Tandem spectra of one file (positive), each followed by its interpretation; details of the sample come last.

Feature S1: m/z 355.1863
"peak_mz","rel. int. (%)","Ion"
"56.0501","8.2","C3H6N+"
"60.0448","8.3","C2H6NO+"
"69.0701","5.5","C5H9+"
"70.0654","60.6","C4H8N+"
"72.0810","34.1","C4H10N+"
"74.0603","11.4","C3H8NO+"
"81.0335","8.0","C5H5O+"
"82.0652","6.7","C5H8N+"
"84.0446","16.0","C4H6NO+"
"84.0808","100.0","C5H10N+"
"85.0285","4.8","C4H5O2+"
"85.0841","7.0",""
"86.0965","45.5","C5H12N+"
"102.0550","10.6","C4H8NO2+"
"110.0712","22.5",""
"116.0706","34.0","C5H10NO2+"
"120.0658","8.8","C4H10NO3+"
"120.0805","16.5","C8H10N+"
"122.0599","6.0","C7H8NO+"
"122.0709","8.4",""
"128.0707","11.1","C6H10NO2+"
"129.1021","20.7","C6H13N2O+"
"130.0863","19.0",""
"134.0962","6.8","C9H12N+"
"136.0753","11.9","C8H10NO+"
"140.0340","12.8","C6H6NO3+"
"147.1126","7.7","C6H15N2O2+"
"148.1115","5.2","C10H14N+"
"156.0769","6.0",""
"164.1069","19.6","C10H14NO+"
"167.0699","10.7","C9H11O3+"
"192.1016","10.7","C11H14NO2+"
"205.1335","5.6","C12H17N2O+"
"210.1121","12.4","C11H16NO3+"
"238.1085","11.2","C12H16NO4+"
"292.1547","5.7","C16H22NO4+ (CH5NO2 lost)"
Call: Ion formula probably C17H27N2O6+. Retention time: 1.5 min.

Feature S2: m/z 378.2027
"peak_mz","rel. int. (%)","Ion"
"55.0547","4.1","C4H7+"
"69.0701","4.2","C5H9+"
"70.0290","4.0","C3H4NO+"
"70.0654","100.0","C4H8N+"
"72.0810","47.2","C4H10N+"
"74.0601","4.3","C3H8NO+"
"81.0335","6.8","C5H5O+"
"84.0444","10.2","C4H6NO+"
"84.0808","47.4","C5H10N+"
"86.0964","38.1","C5H12N+"
"102.0547","6.8","C4H8NO2+"
"110.0710","15.6","C5H8N3+"
"112.0869","20.6","C5H10N3+"
"116.0704","84.3","C5H10NO2+"
"117.0739","4.9",""
"120.0806","15.3","C8H10N+"
"127.0387","4.4","C6H7O3+"
"128.0700","5.1","C6H10NO2+"
"129.1020","14.3","C6H13N2O+"
"130.0860","15.6",""
"136.0755","59.8","C8H10NO+"
"137.0790","4.0",""
"146.0595","5.2","C9H8NO+"
"156.0767","2.5",""
"164.1067","4.2","C10H14NO+"
"169.1332","23.9","C9H17N2O+"
"188.0702","18.7","C11H10NO2+"
"189.0732","4.8",""
"197.1285","11.9","C10H17N2O2+"
"200.1278","4.5","C10H18NO3+"
"205.0970","5.4","C11H13N2O2+"
"235.1437","28.3","C13H19N2O2+"
"236.1464","5.7",""
"263.1386","7.4","C14H19N2O3+"
"279.1341","4.3","C14H19N2O4+ (C5H9NO lost)"
"378.2024","12.0","C19H28N3O5+ precursor"
Call: Tentatively Val-Tyr-Pro, CC(C)C(N)C(=O)NC(Cc1ccc(O)cc1)C(=O)N1CCCC1C(=O)O or a related isomer (C19H27N3O5, [M+H]+). Retention time: 1.5 min.
Chance of each structure for C19H27N3O5 [M+H]+: Val-Tyr-Pro, CC(C)C(N)C(=O)NC(Cc1ccc(O)cc1)C(=O)N1CCCC1C(=O)O (0.25); Tyr-Val-Pro, CC(C)C(NC(=O)C(N)Cc1ccc(O)cc1)C(=O)N1CCCC1C(=O)O (0.21); something else (0.54)

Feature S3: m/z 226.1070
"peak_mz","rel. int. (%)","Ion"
"55.0547","14.7","C4H7+"
"59.0495","2.5","C3H7O+"
"67.0546","2.4","C5H7+"
"69.0700","3.6","C5H9+"
"70.0654","7.0","C4H8N+"
"71.0494","6.5","C4H7O+"
"72.0809","2.3","C4H10N+"
"83.0492","7.2","C5H7O+"
"84.0808","12.6","C5H10N+"
"85.0648","10.2","C5H9O+"
"86.0964","8.8","C5H12N+"
"93.0697","3.2","C7H9+"
"95.0853","3.1","C7H11+"
"101.0596","24.9","C5H9O2+"
"105.0696","2.4","C8H9+"
"107.0855","5.6","C8H11+"
"116.0705","4.1","C5H10NO2+"
"119.0855","4.4","C9H11+"
"121.0643","2.5","C8H9O+"
"121.1011","3.5",""
"126.0548","58.6","C6H8NO2+"
"127.0585","3.4",""
"131.0855","5.4","C10H11+ (CH5NO4 lost)"
"145.1013","3.8",""
"147.0799","2.2",""
"149.0959","8.2","C10H13O+ (CH3NO3 lost)"
"161.1326","2.4",""
"163.1113","4.0",""
"167.1065","6.2","C10H15O2+ (CHNO2 lost)"
"179.0684","2.9",""
"180.1149","3.9",""
"191.1057","7.2",""
"207.0777","5.9",""
"208.0971","2.6","C11H14NO3+ (H2O lost)"
"209.1153","5.1",""
"226.1071","100.0","C11H16NO4+ precursor"
Call: Ion formula probably C11H16NO4+. Retention time: 1.5 min.

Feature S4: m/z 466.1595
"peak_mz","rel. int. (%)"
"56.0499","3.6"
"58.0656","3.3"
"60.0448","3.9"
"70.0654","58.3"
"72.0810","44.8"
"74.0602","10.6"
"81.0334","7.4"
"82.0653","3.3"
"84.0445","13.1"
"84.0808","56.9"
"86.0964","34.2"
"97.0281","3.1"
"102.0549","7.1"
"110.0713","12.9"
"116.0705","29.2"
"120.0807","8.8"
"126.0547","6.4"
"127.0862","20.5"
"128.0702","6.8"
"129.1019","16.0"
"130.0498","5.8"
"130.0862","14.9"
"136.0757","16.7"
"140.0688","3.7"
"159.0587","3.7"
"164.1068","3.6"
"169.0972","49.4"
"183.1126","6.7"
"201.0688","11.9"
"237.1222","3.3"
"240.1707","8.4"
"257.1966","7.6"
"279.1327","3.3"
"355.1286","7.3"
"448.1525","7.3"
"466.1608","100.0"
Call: Ranked ion formulas (unconfirmed): C24H24N3O7+ (97% of fragment height). The first would be C24H23N3O7 as [M+H]+. Under C24H24N3O7+: main product ions: 448.1525 C24H22N3O6+, 355.1286 C19H19N2O5+, 279.1327 C14H19N2O4+, 237.1222 C12H17N2O3+, 201.0688 C16H9+, 183.1126 C9H15N2O2+, 169.0972 C8H13N2O2+, 164.1068 C10H14NO+, 136.0757 C8H10NO+, 130.0498 C5H8NO3+, 129.1019 C6H13N2O+, 128.0702 C6H10NO2+, 127.0862 C6H11N2O+, 126.0547 C6H8NO2+, 120.0807 C8H10N+, 116.0705 C5H10NO2+, 110.0713 C5H8N3+, 102.0549 C4H8NO2+, 97.0281 C5H5O2+, 86.0964 C5H12N+, 84.0808 C5H10N+, 84.0445 C4H6NO+, 82.0653 C5H8N+, 81.0334 C5H5O+, 74.0602 C3H8NO+, 72.0810 C4H10N+, 70.0654 C4H8N+, 60.0448 C2H6NO+, 58.0656 C3H8N+, 56.0499 C3H6N+. Retention time: 1.5 min.

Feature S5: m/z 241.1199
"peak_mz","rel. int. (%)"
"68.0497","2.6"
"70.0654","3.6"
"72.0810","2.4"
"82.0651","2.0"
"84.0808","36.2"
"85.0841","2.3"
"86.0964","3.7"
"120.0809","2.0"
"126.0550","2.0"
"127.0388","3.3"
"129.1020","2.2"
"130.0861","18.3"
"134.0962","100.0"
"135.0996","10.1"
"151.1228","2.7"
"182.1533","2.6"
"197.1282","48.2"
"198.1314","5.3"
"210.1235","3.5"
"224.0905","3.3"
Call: Small ions: 134.0962 C9H12N+, 84.0808 C5H10N+. Often a marker: 84.0808 (lysine or pipecolate immonium); isomers are possible. Retention time: 1.5 min.

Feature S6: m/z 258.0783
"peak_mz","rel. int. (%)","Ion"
"55.0182","1.9",""
"55.0547","1.8",""
"56.0499","5.7","C3H6N+"
"61.0110","6.4","C2H5S+"
"69.0701","4.3","C5H9+"
"70.0654","21.0","C4H8N+"
"72.0810","12.5","C4H10N+"
"81.0334","1.8",""
"82.0649","3.1","C5H8N+"
"84.0440","3.3","C4H6NO+"
"84.0808","39.9","C5H10N+"
"86.0964","32.1","C5H12N+"
"87.0261","3.8","C4H7S+"
"100.0755","3.5","C5H10NO+"
"104.0524","4.2","C4H10NS+"
"110.0710","3.0",""
"114.0370","5.0","C5H8NS+"
"116.0704","15.4","C5H10NO2+"
"120.0805","8.8","C8H10N+"
"126.0548","21.8","C6H8NO2+"
"129.1021","9.4",""
"130.0860","6.0",""
"133.0316","22.6","C5H9O2S+"
"136.0753","2.6",""
"142.0319","71.9","C6H8NOS+"
"148.1114","3.1","C10H14N+"
"164.0704","48.4","C9H10NO2+ (C2H6O2S lost)"
"165.0752","4.4",""
"166.0859","3.0","C9H12NO2+ (C2H4O2S lost)"
"170.0267","11.5","C7H8NO2S+ (C4H8O2 lost)"
"175.1186","3.7",""
"210.0759","3.9","C10H12NO4+ (CH4S lost)"
"212.0726","19.8","C10H14NO2S+ (CH2O2 lost)"
"240.0677","3.3","C11H14NO3S+ (H2O lost)"
"241.0639","23.6",""
"258.0786","100.0","C11H16NO4S+ precursor"
Call: C11H16NO4S+; most likely C11H15NO4S as [M+H]+. No structure assigned. Likely class: Carboxylic acids and derivatives. Retention time: 1.4 min.

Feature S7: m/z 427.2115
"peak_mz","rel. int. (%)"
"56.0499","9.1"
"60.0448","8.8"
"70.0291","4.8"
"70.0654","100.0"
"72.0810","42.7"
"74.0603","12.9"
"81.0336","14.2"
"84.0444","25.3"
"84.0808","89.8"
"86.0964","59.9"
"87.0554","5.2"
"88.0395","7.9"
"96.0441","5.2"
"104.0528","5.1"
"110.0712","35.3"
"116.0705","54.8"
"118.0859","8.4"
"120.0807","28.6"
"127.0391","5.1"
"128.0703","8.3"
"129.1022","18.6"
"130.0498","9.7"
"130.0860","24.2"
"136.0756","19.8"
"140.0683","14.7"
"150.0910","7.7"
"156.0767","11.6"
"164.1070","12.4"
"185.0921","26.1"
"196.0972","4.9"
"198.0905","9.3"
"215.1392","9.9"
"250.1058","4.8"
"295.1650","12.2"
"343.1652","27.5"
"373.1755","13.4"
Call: Small ions: 130.0498 C5H8NO3+, 127.0391 C6H7O3+, 120.0807 C8H10N+, 118.0859 C5H12NO2+, 116.0705 C5H10NO2+, 88.0395 C3H6NO2+, 87.0554 C3H7N2O+, 86.0964 C5H12N+, 84.0808 C5H10N+, 84.0444 C4H6NO+, 81.0336 C5H5O+, 74.0603 C3H8NO+, 72.0810 C4H10N+, 70.0654 C4H8N+, 60.0448 C2H6NO+, 56.0499 C3H6N+. Often a marker: 120.0807 (phenylalanine immonium), 86.0964 (leucine or isoleucine immonium), 84.0808 (lysine or pipecolate immonium); isomers are possible. Retention time: 1.5 min.

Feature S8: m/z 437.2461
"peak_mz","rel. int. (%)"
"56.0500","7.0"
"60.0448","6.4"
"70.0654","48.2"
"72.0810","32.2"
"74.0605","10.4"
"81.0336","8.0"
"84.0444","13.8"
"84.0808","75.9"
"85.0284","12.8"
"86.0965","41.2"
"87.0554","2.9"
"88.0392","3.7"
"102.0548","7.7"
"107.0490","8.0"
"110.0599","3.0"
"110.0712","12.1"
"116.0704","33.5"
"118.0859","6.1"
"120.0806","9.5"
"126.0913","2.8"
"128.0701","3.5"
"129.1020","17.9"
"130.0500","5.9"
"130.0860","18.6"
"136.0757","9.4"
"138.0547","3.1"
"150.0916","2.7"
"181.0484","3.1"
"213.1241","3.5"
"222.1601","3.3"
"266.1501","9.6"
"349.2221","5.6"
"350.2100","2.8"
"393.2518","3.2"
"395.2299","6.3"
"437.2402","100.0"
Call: Small ions: 130.0500 C5H8NO3+, 120.0806 C8H10N+, 118.0859 C5H12NO2+, 116.0704 C5H10NO2+, 102.0548 C4H8NO2+, 86.0965 C5H12N+, 85.0284 C4H5O2+, 84.0808 C5H10N+, 84.0444 C4H6NO+, 81.0336 C5H5O+, 74.0605 C3H8NO+, 72.0810 C4H10N+, 70.0654 C4H8N+, 60.0448 C2H6NO+, 56.0500 C3H6N+. Often a marker: 86.0965 (leucine or isoleucine immonium), 84.0808 (lysine or pipecolate immonium), 84.0444 (glutamate or glutamine fragment); isomers are possible. Ranked ion formulas (unconfirmed): C23H37N2O4S+ (93% of fragment height). Retention time: 1.5 min.

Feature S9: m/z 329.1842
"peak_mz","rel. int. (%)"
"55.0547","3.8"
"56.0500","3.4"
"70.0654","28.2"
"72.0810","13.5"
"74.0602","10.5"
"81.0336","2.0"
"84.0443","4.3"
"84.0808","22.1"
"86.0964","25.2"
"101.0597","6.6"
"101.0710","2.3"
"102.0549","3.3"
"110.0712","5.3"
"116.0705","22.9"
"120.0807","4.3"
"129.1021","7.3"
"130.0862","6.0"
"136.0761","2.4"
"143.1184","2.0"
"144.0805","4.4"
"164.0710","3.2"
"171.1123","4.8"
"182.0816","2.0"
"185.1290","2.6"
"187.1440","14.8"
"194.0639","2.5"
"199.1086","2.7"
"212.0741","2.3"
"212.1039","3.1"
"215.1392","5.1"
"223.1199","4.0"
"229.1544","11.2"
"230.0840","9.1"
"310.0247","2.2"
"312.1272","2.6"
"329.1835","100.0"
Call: Small ions: 144.0805 C10H10N+, 143.1184 C7H15N2O+, 136.0761 C8H10NO+, 120.0807 C8H10N+, 116.0705 C5H10NO2+, 102.0549 C4H8NO2+, 101.0710 C4H9N2O+, 86.0964 C5H12N+, 84.0808 C5H10N+, 84.0443 C4H6NO+, 81.0336 C5H5O+, 74.0602 C3H8NO+, 72.0810 C4H10N+, 70.0654 C4H8N+, 56.0500 C3H6N+, 55.0547 C4H7+. Often a marker: 120.0807 (phenylalanine immonium), 86.0964 (leucine or isoleucine immonium), 84.0808 (lysine or pipecolate immonium); isomers are possible. Ranked ion formulas (unconfirmed): C19H25N2O3+ (96% of fragment height). Retention time: 1.5 min.

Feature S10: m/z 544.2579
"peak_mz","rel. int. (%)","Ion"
"70.0654","71.5","C4H8N+"
"72.0810","12.2","C4H10N+"
"74.0604","3.1",""
"84.0443","8.0","C4H6NO+"
"84.0808","26.1","C5H10N+"
"85.0285","2.4",""
"86.0966","19.8","C5H12N+"
"87.0553","2.5",""
"88.0390","2.0",""
"102.0548","3.0",""
"110.0711","15.1","C5H8N3+"
"116.0705","33.5","C5H10NO2+"
"125.0708","2.4",""
"126.0547","3.7",""
"128.0701","3.7",""
"129.1021","11.0","C6H13N2O+"
"130.0857","3.8",""
"136.0754","2.1",""
"138.0550","8.7","C7H8NO2+"
"153.0657","2.1",""
"156.0771","2.6",""
"164.1070","2.6",""
"168.0652","2.3",""
"186.0738","2.2",""
"195.0760","57.0","C9H11N2O3+"
"196.0788","2.7",""
"213.1232","100.0","C10H17N2O3+"
"214.1258","8.9",""
"300.0950","2.1",""
"304.1398","20.2",""
"305.1423","2.3",""
"332.1353","24.8","C14H22NO8+"
"333.1384","3.3",""
"544.2548","12.5","C23H38N5O10+ precursor"
Call: C23H38N5O10+; most likely C23H37N5O10 as [M+H]+. No structure assigned. Likely class: Polypeptides. A better scan would help confirm this. Retention time: 1.5 min.

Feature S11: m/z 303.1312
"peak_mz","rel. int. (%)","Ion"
"55.0547","9.0","C4H7+"
"56.0499","4.0","C3H6N+"
"69.0700","3.5","C5H9+"
"70.0654","19.3","C4H8N+"
"72.0810","21.9","C4H10N+"
"80.0496","5.2","C5H6N+"
"81.0336","5.7","C5H5O+"
"84.0444","4.7","C4H6NO+"
"84.0808","29.5","C5H10N+"
"86.0964","57.8","C5H12N+"
"87.0997","3.0",""
"96.0442","8.4","C5H6NO+"
"101.0597","14.5","C5H9O2+"
"108.0441","3.4","C6H6NO+"
"110.0711","3.5",""
"116.0705","12.2","C5H10NO2+"
"120.0806","6.8","C8H10N+"
"129.1021","14.0","C6H13N2O+"
"130.0860","7.1",""
"133.0757","3.2","C8H9N2+"
"134.0962","14.5","C9H12N+"
"136.0755","2.9","C8H10NO+"
"136.1120","16.9","C9H14N+"
"158.1176","9.6","C8H16NO2+"
"159.0917","42.9","C10H11N2+"
"160.0957","4.3",""
"162.0914","5.0","C10H12NO+"
"164.1069","13.6","C10H14NO+"
"171.1489","5.6",""
"180.1014","4.0","C10H14NO2+"
"185.0708","17.1","C11H9N2O+"
"189.1226","4.9","C8H17N2O3+"
"199.1802","14.9",""
"260.1749","5.2",""
"262.1540","3.0",""
"303.1327","100.0","C14H20N2NaO4+ precursor"
Call: Ion formula probably C14H20N2NaO4+. This ion alone may not settle the call. Retention time: 1.5 min.

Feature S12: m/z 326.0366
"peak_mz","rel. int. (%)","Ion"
"55.0547","6.8","C4H7+"
"70.0654","49.5","C4H8N+"
"72.0810","19.2",""
"84.0443","7.0","C4H6NO+"
"84.0808","54.9",""
"86.0964","33.2",""
"96.0441","13.6","C5H6NO+"
"110.0712","10.9","C5H8N3+"
"116.0705","21.5",""
"120.0804","14.3","C8H10N+"
"129.1019","12.5",""
"130.0862","10.5",""
"132.0655","16.7",""
"164.1071","7.0",""
"179.1175","16.2",""
"192.1011","9.2","C9H12N4O+•"
"201.1019","17.7","C10H11N5+•"
"210.1113","11.4",""
"213.1235","15.2",""
"225.1225","14.2",""
"232.0282","15.5","C9H6N5OS+ (C2H6O2S lost)"
"233.0363","49.2",""
"234.0419","9.6",""
"246.0434","18.9","C10H8N5OS+ (CH4O2S lost)"
"260.0230","24.1","C10H6N5O2S+ (CH6OS lost)"
"261.0308","48.5","C10H7N5O2S+•"
"262.0341","7.2",""
"279.0232","8.8","C10H9N5OS2+•"
"279.1693","34.4",""
"279.9947","9.9","C9H6N5O2S2+ (C2H6O lost)"
"280.1718","7.1",""
"295.0177","10.5","C10H9N5O2S2+•"
"308.0260","77.4","C11H10N5O2S2+ (H2O lost)"
"309.0289","11.9",""
"309.1797","16.3",""
"326.0369","100.0","C11H12N5O3S2+ precursor"
Call: Ion formula probably C11H12N5O3S2+. Retention time: 1.4 min.
Chance of each structure for C11H11N5O3S2 [M+H]+: Urothion, CSc1c(C(O)CO)sc2nc3nc(N)[nH]c(=O)c3nc12 (0.39); something else (0.61)

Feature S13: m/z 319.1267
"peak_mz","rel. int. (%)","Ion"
"60.0447","3.3",""
"70.0654","28.4","C4H8N+"
"72.0810","15.7","C4H10N+"
"74.0601","4.0","C3H8NO+"
"84.0444","5.0","C4H6NO+"
"84.0808","39.8","C5H10N+"
"86.0964","26.2","C5H12N+"
"101.0595","4.0","C5H9O2+"
"102.0547","3.1",""
"110.0713","10.0",""
"116.0705","14.9","C5H10NO2+"
"120.0808","8.3","C8H10N+"
"128.0702","3.8",""
"129.1019","9.0","C6H13N2O+"
"130.0652","3.7",""
"130.0861","9.5",""
"132.0806","3.8",""
"136.0753","3.5",""
"157.1332","4.1",""
"170.0600","24.0","C11H8NO+"
"171.0634","5.5",""
"188.0702","2.9",""
"207.1117","3.0",""
"211.0864","98.4","C13H11N2O+"
"212.0900","16.7",""
"223.0861","9.9","C14H11N2O+ (C2H8O4 lost)"
"241.0974","10.0","C14H13N2O2+ (C2H6O3 lost)"
"247.0854","3.6",""
"265.0960","6.6","C16H13N2O2+ (3 H2O lost)"
"273.0535","3.1",""
"283.1074","4.8","C16H15N2O3+ (2 H2O lost)"
"300.1044","8.2",""
"301.1172","97.7","C16H17N2O4+ (H2O lost)"
"302.1210","21.6",""
"303.1120","3.1",""
"319.1283","100.0","C16H19N2O5+ precursor"
Call: C16H19N2O5+; most likely C16H18N2O5 as [M+H]+. No structure assigned. Retention time: 1.5 min.
Chance of each structure for C16H18N2O5 [M+H]+: 1-(9H-pyrido[3,4-b]indol-1-yl)pentane-1,2,3,4,5-pentol, OCC(O)C(O)C(O)C(O)c1nccc2c1[nH]c1ccccc12 (in silico) (0.11); OCc1cc2c([nH]c3ccccc32)c(C(O)C(O)C(O)CO)n1 (0.06); 1-(1H-perimidin-2-yl)pentane-1,2,3,4,5-pentol, OCC(O)C(O)C(O)C(O)C1=Nc2cccc3cccc(c23)N1 (0.04); something else (0.79)

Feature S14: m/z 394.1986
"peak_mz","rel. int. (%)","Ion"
"70.0654","16.5","C4H8N+"
"72.0810","57.3","C4H10N+"
"74.0602","5.1","C3H8NO+"
"81.0336","5.7","C5H5O+"
"84.0444","7.5","C4H6NO+"
"84.0808","24.6","C5H10N+"
"86.0964","21.8","C5H12N+"
"96.0444","3.8",""
"97.0287","3.9",""
"102.0545","3.8",""
"110.0712","6.4","C5H8N3+"
"116.0705","23.7","C5H10NO2+"
"120.0807","100.0","C8H10N+"
"121.0839","8.2",""
"129.1021","8.5","C6H13N2O+"
"130.0498","4.2","C5H8NO3+"
"130.0862","5.1",""
"136.0757","6.7","C8H10NO+"
"148.0604","11.7","C5H10NO4+"
"150.0912","9.5","C9H12NO+"
"164.1069","6.6","C10H14NO+"
"198.1116","3.6",""
"200.1278","5.2","C10H18NO3+"
"202.1435","3.9",""
"210.1119","4.7","C11H16NO3+"
"216.1229","3.5",""
"219.1491","44.8","C13H19N2O+"
"220.1525","7.8",""
"247.1443","13.9","C14H19N2O2+"
"251.1026","6.1","C12H15N2O4+"
"295.1276","12.1","C14H19N2O5+ (C5H9NO lost)"
"309.1798","20.2","C16H25N2O4+ (C3H3NO2 lost)"
"310.1813","4.4",""
"341.1529","10.0",""
"357.2008","4.8",""
"394.1985","3.8","C19H28N3O6+ precursor"
Call: Tentatively Val-Phe-Glu, CC(C)C(N)C(=O)NC(Cc1ccccc1)C(=O)NC(CCC(=O)O)C(=O)O or a related isomer (C19H27N3O6, [M+H]+). Retention time: 1.5 min.
Chance of each structure for C19H27N3O6 [M+H]+: Val-Phe-Glu, CC(C)C(N)C(=O)NC(Cc1ccccc1)C(=O)NC(CCC(=O)O)C(=O)O (0.52); something else (0.48)

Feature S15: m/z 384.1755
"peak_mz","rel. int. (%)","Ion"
"56.0499","8.5","C3H6N+"
"70.0653","70.0","C4H8N+"
"72.0809","37.2","C4H10N+"
"74.0603","11.6","C3H8NO+"
"81.0335","8.5","C5H5O+"
"84.0443","15.3","C4H6NO+"
"84.0808","100.0","C5H10N+"
"86.0964","56.6","C5H12N+"
"102.0549","9.1","C4H8NO2+"
"110.0712","25.3","C5H8N3+"
"116.0704","43.6","C5H10NO2+"
"120.0810","13.6","C8H10N+"
"122.0710","11.3","C6H8N3+"
"128.0705","8.1","C6H10NO2+"
"129.1020","26.1","C6H13N2O+"
"130.0494","8.0","C5H8NO3+"
"130.0860","30.8",""
"136.0753","12.0","C8H10NO+"
"138.0528","12.0",""
"140.0682","14.2",""
"148.1122","8.3","C10H14N+"
"156.0769","8.5","C6H10N3O2+"
"157.1332","9.9","C8H17N2O+"
"202.0860","38.3","C12H12NO2+"
"219.1129","32.3","C12H15N2O2+"
"244.0960","29.0","C14H14NO3+"
"251.1365","17.8",""
"253.1511","9.9",""
"261.1209","13.8",""
"265.1179","40.8","C13H17N2O4+"
"295.1607","10.2",""
"307.1281","74.9","C15H19N2O5+ (C2H7NO2 lost)"
"308.1323","16.0",""
"347.1559","8.0",""
"349.1398","13.6","C17H21N2O6+ (H2O + NH3 lost)"
"384.1788","12.8","C17H26N3O7+ precursor"
Call: Ion formula probably C17H26N3O7+. Retention time: 1.5 min.

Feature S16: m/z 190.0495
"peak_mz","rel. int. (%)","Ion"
"70.0653","0.8",""
"84.0808","2.8",""
"86.0962","1.0",""
"116.0494","0.9",""
"116.9659","1.8",""
"121.9658","0.7",""
"128.0493","0.9",""
"129.0699","0.8",""
"131.0855","1.5",""
"139.9820","4.0",""
"143.0853","1.0",""
"145.1008","0.7",""
"146.0596","1.1","C9H8NO+ (CO2 lost)"
"147.0634","0.7",""
"150.0072","0.7",""
"155.1068","1.5",""
"162.0548","28.2","C9H8NO2+ (CO lost)"
"163.0584","3.2",""
"167.9768","6.4",""
"171.0634","3.3",""
"172.0396","0.7",""
"190.0496","100.0","C10H8NO3+ precursor"
Call: Tentatively Kynurenic acid, O=C(O)c1cc(=O)c2ccccc2[nH]1 (C10H7NO3, [M+H]+). Likely class: Quinolines and derivatives. Retention time: 1.5 min.
Chance of each structure for C10H7NO3 [M+H]+: Kynurenic acid, O=C(O)c1cc(=O)c2ccccc2[nH]1 (0.58); something else (0.42)

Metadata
Species: Mus musculus
Acquired on: Q Exactive
Strain: C57BL/6N
Material: feces
Method: C18 UHPLC, Q Exactive, positive mode
Title: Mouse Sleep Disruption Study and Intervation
